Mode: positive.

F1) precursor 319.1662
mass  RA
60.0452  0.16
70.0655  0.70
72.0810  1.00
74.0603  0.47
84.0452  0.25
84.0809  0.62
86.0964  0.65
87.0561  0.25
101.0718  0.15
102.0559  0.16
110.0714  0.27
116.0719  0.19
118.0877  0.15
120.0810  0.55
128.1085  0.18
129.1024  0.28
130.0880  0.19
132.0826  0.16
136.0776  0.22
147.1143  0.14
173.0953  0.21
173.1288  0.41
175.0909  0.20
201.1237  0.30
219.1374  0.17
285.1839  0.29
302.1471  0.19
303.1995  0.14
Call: Fragment formulas: 86.0964 C5H12N+, 72.0810 C4H10N+, 70.0655 C4H8N+. Ion formula probably C17H23N2O4+. (p = 0.56). It comes off at 1.5 min.

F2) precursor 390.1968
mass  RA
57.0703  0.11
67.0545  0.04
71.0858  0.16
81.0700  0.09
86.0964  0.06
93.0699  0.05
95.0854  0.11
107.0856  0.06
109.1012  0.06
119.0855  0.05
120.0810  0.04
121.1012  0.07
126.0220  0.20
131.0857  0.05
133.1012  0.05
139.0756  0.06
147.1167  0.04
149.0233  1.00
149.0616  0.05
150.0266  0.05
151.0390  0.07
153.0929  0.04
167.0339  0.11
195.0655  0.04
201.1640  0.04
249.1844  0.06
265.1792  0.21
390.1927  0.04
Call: Small ions: 121.1012 C9H13+, 109.1012 C8H13+, 107.0856 C8H11+, 95.0854 C7H11+, 86.0964 C5H12N+, 81.0700 C6H9+, 71.0858 C5H11+, 57.0703 C4H9+. It comes off at 3.0 min.

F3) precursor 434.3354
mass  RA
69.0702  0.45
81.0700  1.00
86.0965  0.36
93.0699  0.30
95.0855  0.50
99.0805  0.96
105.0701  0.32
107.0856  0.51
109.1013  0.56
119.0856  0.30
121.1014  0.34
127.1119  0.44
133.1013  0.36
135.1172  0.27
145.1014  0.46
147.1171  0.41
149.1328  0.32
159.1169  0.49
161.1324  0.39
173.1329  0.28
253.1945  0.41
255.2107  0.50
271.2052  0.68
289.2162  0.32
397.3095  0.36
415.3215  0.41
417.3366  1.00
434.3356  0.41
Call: Formula candidates: C25H44N3O3+ (score 0.55, explains 96%). If right, neutral C25H43N3O3, [M+H]+. Under C25H44N3O3+: main product ions: 271.2052 C19H27O+, 109.1013 C8H13+, 107.0856 C8H11+, 99.0805 C6H11O+, 95.0855 C7H11+, 81.0700 C6H9+. It comes off at 3.6 min.

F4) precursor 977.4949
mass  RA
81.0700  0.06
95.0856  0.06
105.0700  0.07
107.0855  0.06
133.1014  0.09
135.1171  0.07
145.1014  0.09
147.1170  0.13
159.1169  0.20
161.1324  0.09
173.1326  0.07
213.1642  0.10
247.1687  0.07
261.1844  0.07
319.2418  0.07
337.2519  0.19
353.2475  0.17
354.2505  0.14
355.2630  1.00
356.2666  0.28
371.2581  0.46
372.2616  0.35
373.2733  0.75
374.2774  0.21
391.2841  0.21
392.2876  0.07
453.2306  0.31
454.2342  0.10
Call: The ion is C48H81O16S2+. This scan alone may not settle the call. (p = 0.98). It comes off at 3.7 min.
Candidates for C24H40O8S [2M+H]+, with the chance of each: Cholic acid 3-sulfate, CC(CCC(=O)O)C1CCC2C3C(O)CC4CC(OS(=O)(=O)O)CCC4(C)C3CC(O)C12C (12%) | not listed (88%)

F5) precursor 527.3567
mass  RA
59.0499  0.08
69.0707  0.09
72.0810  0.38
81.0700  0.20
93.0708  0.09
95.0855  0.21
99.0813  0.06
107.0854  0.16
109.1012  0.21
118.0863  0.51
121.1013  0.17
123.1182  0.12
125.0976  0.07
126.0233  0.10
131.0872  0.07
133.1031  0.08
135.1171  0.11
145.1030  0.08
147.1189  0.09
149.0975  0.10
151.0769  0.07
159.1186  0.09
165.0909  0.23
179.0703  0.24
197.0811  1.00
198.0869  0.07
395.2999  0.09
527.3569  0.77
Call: Small ions: 135.1171 C10H15+, 121.1013 C9H13+, 118.0863 C5H12NO2+, 109.1012 C8H13+, 107.0854 C8H11+, 95.0855 C7H11+, 81.0700 C6H9+, 72.0810 C4H10N+. It comes off at 3.9 min.

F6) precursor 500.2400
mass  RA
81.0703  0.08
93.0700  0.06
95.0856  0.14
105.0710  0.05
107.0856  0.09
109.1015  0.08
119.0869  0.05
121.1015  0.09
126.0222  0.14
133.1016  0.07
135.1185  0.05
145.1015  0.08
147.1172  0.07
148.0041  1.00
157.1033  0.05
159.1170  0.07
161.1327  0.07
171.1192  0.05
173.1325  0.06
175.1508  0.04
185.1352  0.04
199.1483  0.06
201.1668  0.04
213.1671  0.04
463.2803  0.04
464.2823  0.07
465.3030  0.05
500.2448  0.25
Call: Small ions: 161.1327 C12H17+, 145.1015 C11H13+, 133.1016 C10H13+, 121.1015 C9H13+, 109.1015 C8H13+, 107.0856 C8H11+, 95.0856 C7H11+, 81.0703 C6H9+. It comes off at 4.2 min.

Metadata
Organism: Mus musculus
Mass spectrometer: Q-Exactive
Preparation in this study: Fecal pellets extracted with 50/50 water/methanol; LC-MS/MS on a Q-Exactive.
Material: feces
Treatment: room air control
Medium: high-fat diet
Time: collection 9
Setting: On counter
Dose: 4 weeks
Cage: 12
Extract: 50/50 water/methanol
Genotype: LDLR knockout
Latitude and longitude as deposited: 32.84 N, 117.26 W
Title: Mouse Fecal Metabolites
Repository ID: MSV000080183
